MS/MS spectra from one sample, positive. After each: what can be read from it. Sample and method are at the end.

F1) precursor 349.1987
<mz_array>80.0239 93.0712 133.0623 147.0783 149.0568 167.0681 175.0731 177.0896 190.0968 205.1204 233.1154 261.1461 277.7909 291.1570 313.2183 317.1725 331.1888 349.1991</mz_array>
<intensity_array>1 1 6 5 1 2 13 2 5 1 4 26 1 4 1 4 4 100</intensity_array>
<assignment>"" "" "C7H10NaO+" "C8H12NaO+" "C7H10NaO2+" "C7H12NaO3+" "C9H12NaO2+" "C9H14NaO2+" "" "C11H18NaO2+" "C12H18NaO3+" "C14H22NaO3+ (C4H8O2 lost)" "" "C15H24NaO4+ (C3H6O lost)" "" "C17H26NaO4+ (CH4O lost)" "C18H28NaO4+ (H2O lost)" "precursor"</assignment>
Annotation: Ion formula probably C18H30NaO5+. Elutes at 2.6 min.

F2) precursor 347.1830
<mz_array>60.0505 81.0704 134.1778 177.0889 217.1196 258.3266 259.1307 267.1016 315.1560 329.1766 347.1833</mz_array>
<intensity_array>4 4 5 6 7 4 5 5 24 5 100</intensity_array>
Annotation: Ion formula probably C18H28NaO5+. Elutes at 2.6 min.

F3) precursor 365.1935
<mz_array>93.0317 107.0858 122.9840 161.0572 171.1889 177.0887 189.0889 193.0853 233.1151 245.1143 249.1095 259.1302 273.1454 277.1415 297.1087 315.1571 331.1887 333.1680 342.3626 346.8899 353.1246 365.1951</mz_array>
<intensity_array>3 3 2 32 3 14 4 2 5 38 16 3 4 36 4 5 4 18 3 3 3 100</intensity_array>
<assignment>"C4H6NaO+" "C8H11+" "" "C8H10NaO2+" "" "C9H14NaO2+" "C10H14NaO2+" "" "C12H18NaO3+" "" "C12H18NaO4+" "" "" "C14H22NaO4+ (C4H8O2 lost)" "" "" "" "C17H26NaO5+ (CH4O lost)" "" "" "" "precursor"</assignment>
Annotation: Ion C18H30NaO6+, likely [M+Na]+ of C18H30O6; structure open. A better scan would help confirm this. Elutes at 2.6 min.

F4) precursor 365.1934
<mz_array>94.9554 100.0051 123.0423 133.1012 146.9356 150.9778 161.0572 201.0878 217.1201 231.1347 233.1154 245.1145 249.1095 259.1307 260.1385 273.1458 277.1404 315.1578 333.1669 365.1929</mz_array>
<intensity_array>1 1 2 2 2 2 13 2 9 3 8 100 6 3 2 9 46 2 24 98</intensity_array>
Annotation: Composition C18H30NaO6+; not identified further. A better scan would help confirm this. Elutes at 2.7 min.

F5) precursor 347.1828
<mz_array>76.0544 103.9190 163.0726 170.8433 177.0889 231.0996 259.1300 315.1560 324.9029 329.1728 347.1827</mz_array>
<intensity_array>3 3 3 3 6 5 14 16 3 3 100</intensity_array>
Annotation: Ion formula probably C18H28NaO5+. A better scan would help confirm this. Elutes at 2.7 min.

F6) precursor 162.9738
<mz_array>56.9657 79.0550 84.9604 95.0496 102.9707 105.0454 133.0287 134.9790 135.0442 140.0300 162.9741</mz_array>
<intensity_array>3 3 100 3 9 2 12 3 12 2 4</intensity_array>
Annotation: Probably not a sample metabolite as such: calcium adduct ion, CaC3H7O3S+. Elutes at 2.7 min.

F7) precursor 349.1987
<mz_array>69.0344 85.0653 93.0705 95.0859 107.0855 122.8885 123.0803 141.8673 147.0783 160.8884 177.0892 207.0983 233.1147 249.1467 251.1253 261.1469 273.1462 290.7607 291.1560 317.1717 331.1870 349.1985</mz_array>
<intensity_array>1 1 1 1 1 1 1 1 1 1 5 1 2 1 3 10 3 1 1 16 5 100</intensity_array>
<assignment>"C4H5O+" "C5H9O+" "C7H9+" "C7H11+" "C8H11+" "" "C8H11O+" "" "C8H12NaO+" "" "C9H14NaO2+" "" "C12H18NaO3+" "C13H22NaO3+" "C12H20NaO4+ (C6H10O lost)" "C14H22NaO3+ (C4H8O2 lost)" "C15H22NaO3+ (C3H8O2 lost)" "" "" "" "" "precursor"</assignment>
Annotation: Ion C18H30NaO5+, likely [M+Na]+ of C18H30O5; structure open. Elutes at 2.7 min.

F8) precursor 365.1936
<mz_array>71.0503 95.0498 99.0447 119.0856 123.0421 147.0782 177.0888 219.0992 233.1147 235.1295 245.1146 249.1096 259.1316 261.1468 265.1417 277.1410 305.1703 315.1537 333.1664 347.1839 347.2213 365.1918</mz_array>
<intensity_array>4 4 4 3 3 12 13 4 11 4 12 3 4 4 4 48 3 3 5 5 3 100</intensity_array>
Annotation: Neutral losses: H2O to 347.1839. Small ions: 119.0856 C9H11+, 99.0447 C5H7O2+, 95.0498 C6H7O+. Tentative formulas, best first: C18H30NaO6+ (score 0.18, explains 74%). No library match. Elutes at 2.7 min.

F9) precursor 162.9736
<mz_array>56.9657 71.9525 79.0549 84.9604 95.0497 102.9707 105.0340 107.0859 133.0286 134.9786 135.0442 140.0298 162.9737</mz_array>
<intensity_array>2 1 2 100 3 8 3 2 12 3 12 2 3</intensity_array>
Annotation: Probably not a sample metabolite as such: calcium adduct ion, CaC3H7O3S+. Elutes at 2.7 min.

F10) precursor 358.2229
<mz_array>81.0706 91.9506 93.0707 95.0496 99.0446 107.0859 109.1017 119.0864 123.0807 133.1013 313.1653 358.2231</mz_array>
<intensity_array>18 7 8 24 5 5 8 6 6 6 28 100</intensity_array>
<assignment>"C6H9+" "" "C7H9+" "C6H7O+" "C5H7O2+" "C8H11+" "C8H13+" "C9H11+" "C8H11O+" "C10H13+" "C16H25O6+ (C2H7N lost)" "precursor"</assignment>
Annotation: Ion formula probably C18H32NO6+. A better scan would help confirm this. Elutes at 2.8 min.

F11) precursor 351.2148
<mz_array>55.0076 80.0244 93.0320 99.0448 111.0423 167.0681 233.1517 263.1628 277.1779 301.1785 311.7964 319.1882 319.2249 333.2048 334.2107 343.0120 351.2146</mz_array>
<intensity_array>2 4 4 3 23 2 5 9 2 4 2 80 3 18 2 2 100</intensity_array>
<assignment>"" "" "C4H6NaO+" "" "C4H8NaO2+" "" "C13H22NaO2+" "C14H24NaO3+ (C4H8O2 lost)" "" "" "" "C17H28NaO4+ (CH4O lost)" "" "C18H30NaO4+ (H2O lost)" "" "" "precursor"</assignment>
Annotation: Ion C18H32NaO5+, likely [M+Na]+ of C18H32O5; structure open. Elutes at 2.8 min.

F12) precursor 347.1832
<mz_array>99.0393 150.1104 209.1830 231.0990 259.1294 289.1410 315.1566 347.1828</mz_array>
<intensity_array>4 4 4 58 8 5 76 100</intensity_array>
<assignment>"" "" "" "C12H16NaO3+" "" "C15H22NaO4+ (C3H6O lost)" "C17H24NaO4+ (CH4O lost)" "precursor"</assignment>
Annotation: Ion formula probably C18H28NaO5+. A better scan would help confirm this. Elutes at 2.8 min.

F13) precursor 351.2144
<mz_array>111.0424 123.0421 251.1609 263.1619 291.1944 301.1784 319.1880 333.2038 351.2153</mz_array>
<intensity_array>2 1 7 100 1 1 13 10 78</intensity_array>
<assignment>"" "" "" "C14H24NaO3+ (C4H8O2 lost)" "" "" "C17H28NaO4+ (CH4O lost)" "C18H30NaO4+ (H2O lost)" "precursor"</assignment>
Annotation: Ion formula probably C18H32NaO5+. Elutes at 2.8 min.

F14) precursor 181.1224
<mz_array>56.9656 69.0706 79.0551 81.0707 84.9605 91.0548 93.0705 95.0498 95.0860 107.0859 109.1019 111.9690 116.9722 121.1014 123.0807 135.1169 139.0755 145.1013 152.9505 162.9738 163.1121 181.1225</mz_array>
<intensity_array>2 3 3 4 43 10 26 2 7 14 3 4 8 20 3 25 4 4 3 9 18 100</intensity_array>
<assignment>"" "C5H9+" "C6H7+" "C6H9+" "" "C7H7+ (C4H10O2 lost)" "C7H9+ (C4H8O2 lost)" "C6H7O+ (C5H10O lost)" "C7H11+ (C4H6O2 lost)" "C8H11+ (C3H6O2 lost)" "C8H13+ (C3H4O2 lost)" "" "" "C9H13+ (C2H4O2 lost)" "C8H11O+ (C3H6O lost)" "C10H15+ (CH2O2 lost)" "C8H11O2+ (C3H6 lost)" "C11H13+ (2 H2O lost)" "" "" "C11H15O+ (H2O lost)" "precursor"</assignment>
Annotation: Composition C11H17O2+; not identified further. Elutes at 2.8 min.

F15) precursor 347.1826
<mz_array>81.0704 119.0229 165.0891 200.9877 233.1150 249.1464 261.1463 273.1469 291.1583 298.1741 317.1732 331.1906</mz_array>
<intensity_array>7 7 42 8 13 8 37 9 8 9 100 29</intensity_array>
<assignment>"C6H9+" "" "C8H14NaO2+" "" "C12H18NaO3+" "C13H22NaO3+ (C5H6O2 lost)" "C14H22NaO3+ (C4H6O2 lost)" "C15H22NaO3+ (C3H6O2 lost)" "C15H24NaO4+ (C3H4O lost)" "" "C17H26NaO4+ (CH2O lost)" ""</assignment>
Annotation: Ion formula probably C18H28NaO5+. A better scan would help confirm this. Elutes at 2.9 min.

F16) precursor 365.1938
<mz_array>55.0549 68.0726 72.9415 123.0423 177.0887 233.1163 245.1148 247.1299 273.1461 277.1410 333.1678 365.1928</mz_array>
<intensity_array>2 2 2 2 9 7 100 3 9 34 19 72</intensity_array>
<assignment>"" "" "" "" "C9H14NaO2+" "C12H18NaO3+" "C13H18NaO3+" "" "C15H22NaO3+ (C3H8O3 lost)" "C14H22NaO4+ (C4H8O2 lost)" "C17H26NaO5+ (CH4O lost)" "precursor"</assignment>
Annotation: Ion C18H30NaO6+, likely [M+Na]+ of C18H30O6; structure open. A better scan would help confirm this. Elutes at 2.9 min.

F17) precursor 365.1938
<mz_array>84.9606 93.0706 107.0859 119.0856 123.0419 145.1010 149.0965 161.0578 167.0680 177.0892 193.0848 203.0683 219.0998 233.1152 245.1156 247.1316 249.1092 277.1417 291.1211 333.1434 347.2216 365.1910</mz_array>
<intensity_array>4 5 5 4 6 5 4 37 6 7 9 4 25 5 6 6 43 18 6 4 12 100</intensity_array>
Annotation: Small ions: 149.0965 C10H13O+, 119.0856 C9H11+, 107.0859 C8H11+, 93.0706 C7H9+. Formula: undetermined. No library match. Elutes at 2.9 min.

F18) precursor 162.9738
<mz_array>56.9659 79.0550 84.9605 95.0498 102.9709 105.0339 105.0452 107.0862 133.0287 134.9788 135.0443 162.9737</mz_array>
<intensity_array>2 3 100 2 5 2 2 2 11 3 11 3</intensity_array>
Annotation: Probably not a sample metabolite as such: calcium adduct ion, CaC3H7O3S+. Elutes at 2.9 min.

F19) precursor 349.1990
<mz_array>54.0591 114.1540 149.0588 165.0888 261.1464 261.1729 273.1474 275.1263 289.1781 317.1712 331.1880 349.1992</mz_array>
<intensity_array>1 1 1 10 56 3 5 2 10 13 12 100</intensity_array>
<assignment>"" "" "" "C8H14NaO2+" "C14H22NaO3+ (C4H8O2 lost)" "" "C15H22NaO3+ (C3H8O2 lost)" "C14H20NaO4+ (C4H10O lost)" "C16H26NaO3+ (C2H4O2 lost)" "" "C18H28NaO4+ (H2O lost)" "precursor"</assignment>
Annotation: Ion C18H30NaO5+, likely [M+Na]+ of C18H30O5; structure open. Elutes at 2.9 min.

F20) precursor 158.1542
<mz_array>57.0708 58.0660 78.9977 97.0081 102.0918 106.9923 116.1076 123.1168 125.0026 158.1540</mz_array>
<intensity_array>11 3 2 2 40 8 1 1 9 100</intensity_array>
<assignment>"C4H9+" "C3H8N+" "" "" "C5H12NO+ (C4H8 lost)" "" "" "" "" "precursor"</assignment>
Annotation: Ion C9H20NO+, likely [M+H]+ of C9H19NO; structure open. Elutes at 3.0 min.

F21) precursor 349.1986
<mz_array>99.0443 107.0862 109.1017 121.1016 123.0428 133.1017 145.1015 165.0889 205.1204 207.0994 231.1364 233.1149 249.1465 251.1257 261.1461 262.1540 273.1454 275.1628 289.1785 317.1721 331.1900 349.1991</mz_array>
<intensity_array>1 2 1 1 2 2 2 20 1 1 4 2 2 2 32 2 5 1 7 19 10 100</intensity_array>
<assignment>"C5H7O2+" "C8H11+" "C8H13+" "C9H13+" "C5H8NaO2+" "C10H13+" "C11H13+" "C8H14NaO2+" "C11H18NaO2+" "C10H16NaO3+" "C13H20NaO2+" "C12H18NaO3+" "C13H22NaO3+" "C12H20NaO4+ (C6H10O lost)" "C14H22NaO3+ (C4H8O2 lost)" "" "" "C15H24NaO3+ (C3H6O2 lost)" "C16H26NaO3+ (C2H4O2 lost)" "C17H26NaO4+ (CH4O lost)" "C18H28NaO4+ (H2O lost)" "precursor"</assignment>
Annotation: Ion C18H30NaO5+, likely [M+Na]+ of C18H30O5; structure open. Elutes at 3.0 min.

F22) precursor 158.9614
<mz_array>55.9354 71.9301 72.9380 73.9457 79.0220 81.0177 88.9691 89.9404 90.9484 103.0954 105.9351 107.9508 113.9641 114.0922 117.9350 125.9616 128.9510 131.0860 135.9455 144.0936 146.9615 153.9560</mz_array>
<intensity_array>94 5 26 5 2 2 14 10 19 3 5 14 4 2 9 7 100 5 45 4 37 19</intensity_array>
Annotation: Likely inorganic or metal-containing ion. Elutes at 3.0 min.

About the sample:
Sample origin: Croton thorelii
Instrument: Q Exactive
Extract: ethyl acetate (100%)
Material: leaves
Method: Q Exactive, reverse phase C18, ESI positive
Data set: sdiv ecometabolomics toydataset
Repository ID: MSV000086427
